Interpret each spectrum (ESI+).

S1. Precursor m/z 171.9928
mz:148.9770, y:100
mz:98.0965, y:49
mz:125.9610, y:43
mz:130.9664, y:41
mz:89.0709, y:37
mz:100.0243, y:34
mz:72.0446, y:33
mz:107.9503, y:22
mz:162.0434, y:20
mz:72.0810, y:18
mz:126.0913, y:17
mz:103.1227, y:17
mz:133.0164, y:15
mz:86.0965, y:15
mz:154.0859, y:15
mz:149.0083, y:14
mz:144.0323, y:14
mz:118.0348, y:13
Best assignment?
Probably not a sample metabolite as such: iron adduct ion, FeC4H8N2O2+. A better scan would help confirm this. Eluted at 0.8 min.

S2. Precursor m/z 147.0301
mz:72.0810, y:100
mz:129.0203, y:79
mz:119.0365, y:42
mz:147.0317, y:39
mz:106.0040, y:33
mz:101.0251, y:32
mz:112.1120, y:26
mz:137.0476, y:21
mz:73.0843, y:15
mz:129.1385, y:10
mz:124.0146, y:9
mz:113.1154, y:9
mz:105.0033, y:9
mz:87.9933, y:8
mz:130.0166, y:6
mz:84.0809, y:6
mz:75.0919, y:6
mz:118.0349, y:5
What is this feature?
Mass differences fit H2O to 129.0203, CH2O2 to 101.0251. Eluted at 0.8 min.

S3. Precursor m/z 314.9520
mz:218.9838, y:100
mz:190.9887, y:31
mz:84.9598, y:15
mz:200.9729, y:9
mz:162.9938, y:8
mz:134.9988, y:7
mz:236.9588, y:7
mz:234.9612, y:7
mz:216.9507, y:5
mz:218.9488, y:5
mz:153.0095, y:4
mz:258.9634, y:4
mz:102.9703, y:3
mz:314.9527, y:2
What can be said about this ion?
Likely inorganic or metal-containing ion. Eluted at 0.9 min.

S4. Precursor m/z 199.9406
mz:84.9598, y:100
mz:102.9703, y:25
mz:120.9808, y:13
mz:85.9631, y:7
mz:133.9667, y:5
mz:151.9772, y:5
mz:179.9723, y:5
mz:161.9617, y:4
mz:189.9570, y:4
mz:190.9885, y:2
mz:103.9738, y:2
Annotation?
Likely inorganic or metal-containing ion. Eluted at 0.9 min.

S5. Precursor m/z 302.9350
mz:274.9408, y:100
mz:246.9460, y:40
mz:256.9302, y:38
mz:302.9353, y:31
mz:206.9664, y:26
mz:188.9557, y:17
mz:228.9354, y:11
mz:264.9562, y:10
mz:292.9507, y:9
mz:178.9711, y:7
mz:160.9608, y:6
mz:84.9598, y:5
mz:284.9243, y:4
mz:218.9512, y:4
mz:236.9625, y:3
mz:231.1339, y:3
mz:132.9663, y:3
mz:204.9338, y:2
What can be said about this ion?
Likely inorganic or metal-containing ion. Eluted at 1.0 min.

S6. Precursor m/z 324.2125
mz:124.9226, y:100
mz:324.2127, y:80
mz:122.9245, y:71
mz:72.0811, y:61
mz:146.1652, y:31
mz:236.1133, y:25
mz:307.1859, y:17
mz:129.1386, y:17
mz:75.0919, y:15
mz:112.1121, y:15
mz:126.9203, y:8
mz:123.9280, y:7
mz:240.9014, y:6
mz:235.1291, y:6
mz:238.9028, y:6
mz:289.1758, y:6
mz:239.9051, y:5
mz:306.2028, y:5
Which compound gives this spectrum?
Mass differences fit NH3 to 307.1859. Fragments with one fitting formula: 146.1652 C7H20N3+, 129.1386 C7H17N2+, 112.1121 C7H14N+, 75.0919 C3H11N2+, 72.0811 C4H10N+. Eluted at 1.0 min.

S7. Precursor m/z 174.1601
mz:157.1335, y:100, ann:C8H17N2O+ loss of NH3
mz:122.9246, y:87
mz:156.1496, y:73, ann:C8H18N3+ loss of H2O
mz:72.0811, y:70, ann:C4H10N+
mz:174.1602, y:59, ann:C8H20N3O+ precursor
mz:107.0008, y:56
mz:100.0756, y:45, ann:C5H10NO+ loss of C3H10N2
mz:164.0588, y:41
mz:112.1119, y:39, ann:C7H14N+ loss of CH6N2O
mz:146.0482, y:26
mz:147.0321, y:26
mz:106.0042, y:24
mz:86.0601, y:24, ann:C4H8NO+ loss of C4H12N2
mz:125.0114, y:23
mz:84.0809, y:18, ann:C5H10N+ loss of C3H10N2O
mz:88.9903, y:17
mz:165.0426, y:17
mz:70.0654, y:16, ann:C4H8N+
Which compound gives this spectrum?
Likely formula C8H19N3O ([M+H]+, ion C8H20N3O+). Eluted at 1.0 min.

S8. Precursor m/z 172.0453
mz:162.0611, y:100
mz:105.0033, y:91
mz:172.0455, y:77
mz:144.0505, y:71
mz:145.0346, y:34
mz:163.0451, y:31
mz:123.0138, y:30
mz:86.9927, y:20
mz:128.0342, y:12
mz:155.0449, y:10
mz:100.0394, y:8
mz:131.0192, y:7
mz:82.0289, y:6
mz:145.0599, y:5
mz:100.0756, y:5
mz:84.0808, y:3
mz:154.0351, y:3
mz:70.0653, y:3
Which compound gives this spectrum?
Mass differences fit HCN to 145.0346, CO to 144.0505. Eluted at 1.0 min.

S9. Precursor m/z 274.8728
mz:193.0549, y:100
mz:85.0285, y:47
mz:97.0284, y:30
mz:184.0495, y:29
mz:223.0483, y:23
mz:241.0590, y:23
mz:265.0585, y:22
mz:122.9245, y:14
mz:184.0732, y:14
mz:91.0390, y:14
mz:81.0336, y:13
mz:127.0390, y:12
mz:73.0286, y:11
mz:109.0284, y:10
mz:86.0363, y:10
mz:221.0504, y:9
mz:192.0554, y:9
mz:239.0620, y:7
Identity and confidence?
Fragments with one fitting formula: 73.0286 C3H5O2+. Eluted at 1.1 min.

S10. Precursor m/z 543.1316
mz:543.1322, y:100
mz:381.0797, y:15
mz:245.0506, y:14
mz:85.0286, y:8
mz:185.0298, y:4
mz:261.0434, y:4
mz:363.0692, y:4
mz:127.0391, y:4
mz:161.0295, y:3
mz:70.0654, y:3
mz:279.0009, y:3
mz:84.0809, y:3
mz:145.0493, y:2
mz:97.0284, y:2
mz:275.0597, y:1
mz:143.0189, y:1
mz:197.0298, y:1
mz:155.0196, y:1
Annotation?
Mass differences fit C6H10O5 to 381.0797, C6H12O6 to 363.0692. Fragments with one fitting formula: 127.0391 C6H7O3+, 97.0284 C5H5O2+, 85.0286 C4H5O2+, 84.0809 C5H10N+, 70.0654 C4H8N+. Often a marker: 84.0809 (lysine or pipecolate immonium), 70.0654 (proline immonium); isomers are possible. Eluted at 1.2 min.

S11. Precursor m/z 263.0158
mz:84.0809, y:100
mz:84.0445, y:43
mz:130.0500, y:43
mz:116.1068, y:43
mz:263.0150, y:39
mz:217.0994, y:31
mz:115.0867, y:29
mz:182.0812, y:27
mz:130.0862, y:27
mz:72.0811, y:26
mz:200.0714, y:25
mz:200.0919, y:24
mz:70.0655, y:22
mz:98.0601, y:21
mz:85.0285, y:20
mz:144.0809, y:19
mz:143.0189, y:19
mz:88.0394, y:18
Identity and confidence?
Fragments with one fitting formula: 130.0500 C5H8NO3+, 88.0394 C3H6NO2+, 85.0285 C4H5O2+, 84.0445 C4H6NO+. Often a marker: 84.0445 (glutamate or glutamine fragment); isomers are possible. Eluted at 1.2 min.

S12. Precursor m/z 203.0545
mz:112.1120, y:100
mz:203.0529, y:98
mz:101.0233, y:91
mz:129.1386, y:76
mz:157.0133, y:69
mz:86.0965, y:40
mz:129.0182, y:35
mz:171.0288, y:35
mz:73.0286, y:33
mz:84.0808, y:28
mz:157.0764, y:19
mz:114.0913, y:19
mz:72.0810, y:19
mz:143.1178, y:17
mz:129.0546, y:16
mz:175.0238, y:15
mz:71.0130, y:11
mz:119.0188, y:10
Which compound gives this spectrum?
Mass differences fit C2H4 to 175.0238, CH4O to 171.0288, C2H6O to 157.0133, C2H2O3 to 129.0546. Fragments with one fitting formula: 157.0133 C6H5O5+, 129.0546 C6H9O3+, 129.0182 C5H5O4+, 101.0233 C4H5O3+, 73.0286 C3H5O2+, 71.0130 C3H3O2+. Eluted at 1.3 min.

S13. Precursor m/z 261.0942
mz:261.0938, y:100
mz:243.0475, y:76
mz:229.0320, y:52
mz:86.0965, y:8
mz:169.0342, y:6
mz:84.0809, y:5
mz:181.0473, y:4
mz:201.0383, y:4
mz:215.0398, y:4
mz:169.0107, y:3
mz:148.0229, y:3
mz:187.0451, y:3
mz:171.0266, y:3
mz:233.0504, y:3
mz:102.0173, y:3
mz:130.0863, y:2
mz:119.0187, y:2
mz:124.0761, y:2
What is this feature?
Fragments with one fitting formula: 86.0965 C5H12N+, 84.0809 C5H10N+. Eluted at 1.3 min.

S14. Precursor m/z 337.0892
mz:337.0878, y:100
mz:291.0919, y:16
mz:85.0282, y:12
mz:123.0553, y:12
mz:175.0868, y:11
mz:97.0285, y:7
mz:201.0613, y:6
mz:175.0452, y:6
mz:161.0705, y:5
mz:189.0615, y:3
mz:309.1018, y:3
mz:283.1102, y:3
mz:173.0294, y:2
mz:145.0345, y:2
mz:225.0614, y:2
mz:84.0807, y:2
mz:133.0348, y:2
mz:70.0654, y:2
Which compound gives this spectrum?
Fragments with one fitting formula: 123.0553 C6H7N2O+, 97.0285 C5H5O2+, 85.0282 C4H5O2+, 84.0807 C5H10N+, 70.0654 C4H8N+. Eluted at 1.3 min.

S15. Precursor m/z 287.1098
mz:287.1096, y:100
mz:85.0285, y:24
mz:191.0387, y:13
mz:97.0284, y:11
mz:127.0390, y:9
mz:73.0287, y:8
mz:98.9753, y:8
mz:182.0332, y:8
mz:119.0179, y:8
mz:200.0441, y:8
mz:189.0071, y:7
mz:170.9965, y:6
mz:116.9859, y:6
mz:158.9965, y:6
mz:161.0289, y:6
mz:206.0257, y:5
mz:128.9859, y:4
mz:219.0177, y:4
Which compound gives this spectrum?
Fragments with one fitting formula: 97.0284 C5H5O2+, 85.0285 C4H5O2+, 73.0287 C3H5O2+. Eluted at 1.3 min.

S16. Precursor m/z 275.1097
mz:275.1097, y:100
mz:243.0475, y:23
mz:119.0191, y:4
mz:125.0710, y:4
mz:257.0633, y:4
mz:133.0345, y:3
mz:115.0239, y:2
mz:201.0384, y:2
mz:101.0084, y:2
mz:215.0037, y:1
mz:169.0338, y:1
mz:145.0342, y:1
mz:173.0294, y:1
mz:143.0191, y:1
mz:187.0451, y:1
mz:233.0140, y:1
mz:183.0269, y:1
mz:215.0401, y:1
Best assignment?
Ion formula C10H20NaO7+; adduct and structure open. This ion alone may not settle the call. Eluted at 1.3 min.

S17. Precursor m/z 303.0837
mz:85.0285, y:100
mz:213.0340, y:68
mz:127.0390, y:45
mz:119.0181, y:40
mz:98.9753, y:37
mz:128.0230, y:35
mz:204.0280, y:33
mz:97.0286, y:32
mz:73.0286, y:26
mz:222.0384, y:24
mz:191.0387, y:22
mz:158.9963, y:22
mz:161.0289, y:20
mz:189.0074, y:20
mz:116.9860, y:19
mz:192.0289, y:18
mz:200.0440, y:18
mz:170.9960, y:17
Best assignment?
Fragments with one fitting formula: 127.0390 C6H7O3+, 97.0286 C5H5O2+, 85.0285 C4H5O2+, 73.0286 C3H5O2+. Eluted at 1.3 min.

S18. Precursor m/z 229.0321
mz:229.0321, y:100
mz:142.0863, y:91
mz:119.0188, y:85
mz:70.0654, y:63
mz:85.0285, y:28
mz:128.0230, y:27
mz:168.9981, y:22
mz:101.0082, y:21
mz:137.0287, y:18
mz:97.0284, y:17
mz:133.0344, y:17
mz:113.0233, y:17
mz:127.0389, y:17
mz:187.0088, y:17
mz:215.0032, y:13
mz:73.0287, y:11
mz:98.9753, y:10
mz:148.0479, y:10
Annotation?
Fragments with one fitting formula: 127.0389 C6H7O3+, 113.0233 C5H5O3+, 97.0284 C5H5O2+, 85.0285 C4H5O2+, 73.0287 C3H5O2+. Eluted at 1.3 min.

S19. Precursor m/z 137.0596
mz:91.0542, y:100, ann:C7H7+ loss of CH2O2
mz:137.0596, y:73, ann:C8H9O2+ precursor
mz:119.0491, y:50, ann:C8H7O+ loss of H2O
mz:109.0648, y:4, ann:C7H9O+ loss of CO
mz:81.0700, y:2
mz:100.0244, y:2
What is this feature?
[M+H]+ of C8H8O2; best candidate, uncertain: Phenylacetic acid, O=C(O)Cc1ccccc1. Eluted at 1.4 min.
Possible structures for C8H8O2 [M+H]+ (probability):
Phenylacetic acid, O=C(O)Cc1ccccc1 69%
2'-Hydroxyacetophenone, CC(=O)c1ccccc1O 5%
3,4-Dihydroxystyrene, C=Cc1ccc(O)c(O)c1 4%
none of these 22%

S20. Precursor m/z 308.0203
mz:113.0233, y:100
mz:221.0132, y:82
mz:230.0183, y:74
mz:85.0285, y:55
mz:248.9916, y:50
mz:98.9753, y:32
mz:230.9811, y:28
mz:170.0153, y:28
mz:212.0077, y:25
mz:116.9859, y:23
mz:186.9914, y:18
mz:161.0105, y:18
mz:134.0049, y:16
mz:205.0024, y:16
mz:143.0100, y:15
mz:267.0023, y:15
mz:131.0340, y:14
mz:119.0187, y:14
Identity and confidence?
Probably not a sample metabolite as such: calcium adduct ion, CaC13H11NO4Na+. Eluted at 1.4 min.

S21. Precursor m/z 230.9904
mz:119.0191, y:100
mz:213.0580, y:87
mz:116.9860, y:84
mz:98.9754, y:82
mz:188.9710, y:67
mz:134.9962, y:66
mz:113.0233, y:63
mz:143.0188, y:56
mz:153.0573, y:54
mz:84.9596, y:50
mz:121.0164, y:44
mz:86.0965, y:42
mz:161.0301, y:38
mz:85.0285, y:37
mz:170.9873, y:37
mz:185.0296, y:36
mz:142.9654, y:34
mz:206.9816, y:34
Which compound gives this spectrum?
No confident match or formula. Eluted at 1.4 min.

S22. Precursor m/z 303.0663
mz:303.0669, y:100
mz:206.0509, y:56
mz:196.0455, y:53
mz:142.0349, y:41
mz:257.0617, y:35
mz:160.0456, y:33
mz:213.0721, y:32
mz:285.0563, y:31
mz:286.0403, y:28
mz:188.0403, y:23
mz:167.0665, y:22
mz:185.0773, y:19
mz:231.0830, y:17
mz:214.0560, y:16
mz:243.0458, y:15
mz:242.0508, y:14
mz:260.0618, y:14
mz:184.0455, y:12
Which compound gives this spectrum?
Mass differences fit NH3 to 286.0403, H2O to 285.0563, CH2O2 to 257.0617, C2H4O2 to 243.0458. Eluted at 1.4 min.

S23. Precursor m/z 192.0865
mz:146.0811, y:100, ann:C6H12NO3+ loss of CH2O2
mz:128.0706, y:88, ann:C6H10NO2+ loss of CH2O2 + H2O
mz:156.0655, y:49, ann:C7H10NO3+ loss of 2 H2O
mz:192.0866, y:40, ann:C7H14NO5+ precursor
mz:84.0445, y:39, ann:C4H6NO+
mz:82.0652, y:18, ann:C5H8N+
mz:110.0601, y:10, ann:C6H8NO+ loss of CH6O4
mz:174.0761, y:10, ann:C7H12NO4+ loss of H2O
mz:85.0285, y:10, ann:C4H5O2+
mz:100.0757, y:8, ann:C5H10NO+ loss of C2H4O4
mz:146.1176, y:5
mz:186.9915, y:2
mz:119.0187, y:2
mz:111.0272, y:2
Annotation?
[M+H]+ of C7H13NO5; best candidate, uncertain: 2-(2-hydroxyethylamino)pentanedioic acid, O=C(O)CCC(NCCO)C(=O)O. Class: Carboxylic acids and derivatives. Eluted at 1.4 min.
Possible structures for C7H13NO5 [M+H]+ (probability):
2-(2-hydroxyethylamino)pentanedioic acid, O=C(O)CCC(NCCO)C(=O)O 68%
CC(C(O)O)N1CC(O)C1C(=O)O (in silico) 3%
none of these 29%

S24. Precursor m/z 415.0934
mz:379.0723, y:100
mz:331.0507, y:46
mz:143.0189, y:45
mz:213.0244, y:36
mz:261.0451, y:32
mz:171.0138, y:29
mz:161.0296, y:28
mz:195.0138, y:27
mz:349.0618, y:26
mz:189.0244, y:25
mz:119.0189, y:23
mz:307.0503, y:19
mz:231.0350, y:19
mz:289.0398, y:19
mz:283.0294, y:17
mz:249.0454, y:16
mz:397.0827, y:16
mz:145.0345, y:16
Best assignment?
Formula candidates: C18H20N2NaO6S+, score 0.11. Mass differences fit H2O to 397.0827, 2 H2O to 379.0723. Eluted at 1.5 min.

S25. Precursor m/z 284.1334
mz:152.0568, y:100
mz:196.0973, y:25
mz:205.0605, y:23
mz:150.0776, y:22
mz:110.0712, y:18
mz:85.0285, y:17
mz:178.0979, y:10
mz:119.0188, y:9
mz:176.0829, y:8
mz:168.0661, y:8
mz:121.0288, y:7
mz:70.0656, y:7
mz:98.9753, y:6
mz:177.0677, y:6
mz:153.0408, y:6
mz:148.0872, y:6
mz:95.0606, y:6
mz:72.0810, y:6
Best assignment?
Fragments with one fitting formula: 168.0661 C8H10NO3+, 110.0712 C5H8N3+, 95.0606 C5H7N2+, 85.0285 C4H5O2+, 72.0810 C4H10N+, 70.0656 C4H8N+. Often a marker: 110.0712 (histidine immonium); isomers are possible. Eluted at 1.5 min.

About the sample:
Organism: Solanum lycopersicum
MS platform: Q Exactive
Run details: method: Scherzo column, positive ESI, Q Exactive; material: Seedling; extract: methanol-water (1:1); time: 3 days post planting
Dataset: Tomato Endophyte Positive Mode
Accession: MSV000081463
